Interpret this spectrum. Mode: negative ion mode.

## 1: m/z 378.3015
big peaks:
116.0715 [C5H10NO2-]
mid-size peaks:
378.3014 [precursor]
small peaks:
76.1065	85.8851	90.8605	104.9536	110.9877	117.0098	170.1451	298.8711	334.3118 [C22H40NO- (CO2 lost)]
Identity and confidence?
A weak lead: FA 18:2 amide of valine, C23H41NO3, [M-H]-. Confidence 0.54. It comes off at 309 s. Energy setting: 30.

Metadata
Sample origin: Helicoverpa armigera
Instrument: Thermo Fusion Tribrid Orbitrap
Study design: Helicoverpa armigera larvae were fed an artificial diet with or without a recombinant Capsicum annuum protease inhibitor (rCanPI-7). Whole larvae were sampled at early, mid and late response times for lipidomics to study metabolic and lipid adaptation to dietary protease inhibitor stress.
Sample metadata: treatment: artificial diet (control); material: whole larvae; time: mid response (12-24 h); method: negative mode; medium: artificial diet
Dataset: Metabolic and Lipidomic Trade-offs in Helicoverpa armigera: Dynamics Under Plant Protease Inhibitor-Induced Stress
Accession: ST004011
